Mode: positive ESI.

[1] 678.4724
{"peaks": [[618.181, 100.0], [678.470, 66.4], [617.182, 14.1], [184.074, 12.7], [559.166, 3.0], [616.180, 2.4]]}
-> Best ion formula, uncertain: C35H69NO9P+. Some main peaks are unassigned, so the spectrum may be mixed. RT = 189 s

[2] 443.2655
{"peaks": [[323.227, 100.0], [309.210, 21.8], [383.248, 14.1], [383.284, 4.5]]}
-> Formula candidates: C24H35N4O4+ (94% of fragment height). RT = 191 s

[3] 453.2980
{"peaks": [[327.290, 100.0, "C20H39O3+"], [435.289, 56.0, "C22H44O6P+"], [368.286, 10.2], [127.015, 3.7], [165.030, 3.4], [327.083, 3.4], [393.171, 2.6], [352.309, 2.4], [435.366, 2.3]]}
-> Ion C22H46O7P+, likely [M+H]+ of C22H45O7P; structure open. RT = 191 s.
Ranked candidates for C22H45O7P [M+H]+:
  CCCCCCCCCCCCCCCCC(=O)OCC(O)COP(=O)(OC)OC (in silico) (0.15)
  something else (0.85)

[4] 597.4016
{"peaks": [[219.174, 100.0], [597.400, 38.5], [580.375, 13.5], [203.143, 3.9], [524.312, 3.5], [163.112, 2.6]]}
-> Mass differences fit NH3 to 580.375. Formula candidates: C34H53N4O5+ (100% of fragment height). RT = 195 s

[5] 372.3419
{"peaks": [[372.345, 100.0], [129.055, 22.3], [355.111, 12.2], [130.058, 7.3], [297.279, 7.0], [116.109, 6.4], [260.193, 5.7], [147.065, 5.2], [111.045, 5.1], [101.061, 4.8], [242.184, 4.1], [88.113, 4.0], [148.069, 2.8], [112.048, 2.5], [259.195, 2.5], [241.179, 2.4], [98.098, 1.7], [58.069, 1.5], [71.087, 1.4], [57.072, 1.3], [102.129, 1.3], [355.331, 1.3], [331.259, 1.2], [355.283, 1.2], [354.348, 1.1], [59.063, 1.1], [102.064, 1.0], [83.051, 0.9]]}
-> By mass alone: 111.045 C6H7O2+, 102.129 C6H16N+, 88.113 C5H14N+. RT = 196 s

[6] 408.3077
{"peaks": [[149.024, 100.0, "C8H5O3+"], [391.285, 59.4, "C24H39O4+"], [408.310, 15.8, "C24H42NO4+ precursor"], [167.034, 14.7, "C8H7O4+"], [250.178, 14.1], [221.175, 12.5, "C11H25O4+"], [279.160, 10.7, "C16H23O4+"], [266.174, 4.6], [362.304, 4.1, "C23H40NO2+"], [261.148, 3.8], [71.087, 3.7], [113.133, 3.6]]}
-> Ion C24H42NO4+, likely [M+NH4]+ of C24H38O4; structure open. Class: Benzene and substituted derivatives. RT = 196 s.
Ranked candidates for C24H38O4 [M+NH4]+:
  Bis(2-ethylhexyl) terephthalate, CCCCC(CC)COC(=O)c1ccc(C(=O)OCC(CC)CCCC)cc1 (0.30)
  bis(2-ethylhexyl) benzene-1,3-dicarboxylate, CCCCC(CC)COC(=O)c1cccc(C(=O)OCC(CC)CCCC)c1 (0.09)
  dioctyl benzene-1,4-dicarboxylate, CCCCCCCCOC(=O)c1ccc(C(=O)OCCCCCCCC)cc1 (0.06)
  bis(6-methylheptyl) benzene-1,3-dicarboxylate, CC(C)CCCCCOC(=O)c1cccc(C(=O)OCCCCCC(C)C)c1 (0.04)
  dioctyl benzene-1,3-dicarboxylate, CCCCCCCCOC(=O)c1cccc(C(=O)OCCCCCCCC)c1 (0.04)
  something else (0.47)

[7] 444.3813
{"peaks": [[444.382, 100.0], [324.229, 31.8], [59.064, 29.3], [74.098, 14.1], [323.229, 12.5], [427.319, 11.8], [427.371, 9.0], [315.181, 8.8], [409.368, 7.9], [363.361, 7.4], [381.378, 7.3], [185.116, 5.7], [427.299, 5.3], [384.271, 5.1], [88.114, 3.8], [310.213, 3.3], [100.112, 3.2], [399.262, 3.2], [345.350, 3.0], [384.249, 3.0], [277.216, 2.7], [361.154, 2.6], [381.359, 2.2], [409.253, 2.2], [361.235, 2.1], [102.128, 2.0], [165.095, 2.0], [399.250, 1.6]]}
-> By mass alone: 102.128 C6H16N+, 100.112 C6H14N+. RT = 198 s

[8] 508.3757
{"peaks": [[508.376, 100.0, "C28H55KNO4+ precursor"], [88.113, 63.1, "C5H14N+"], [118.086, 2.3], [197.067, 2.3], [491.404, 2.3], [118.123, 1.9], [117.102, 1.8], [473.444, 1.6]]}
-> Best ion formula, uncertain: C28H55KNO4+. Another ion of the same compound would help confirm this. RT = 199 s

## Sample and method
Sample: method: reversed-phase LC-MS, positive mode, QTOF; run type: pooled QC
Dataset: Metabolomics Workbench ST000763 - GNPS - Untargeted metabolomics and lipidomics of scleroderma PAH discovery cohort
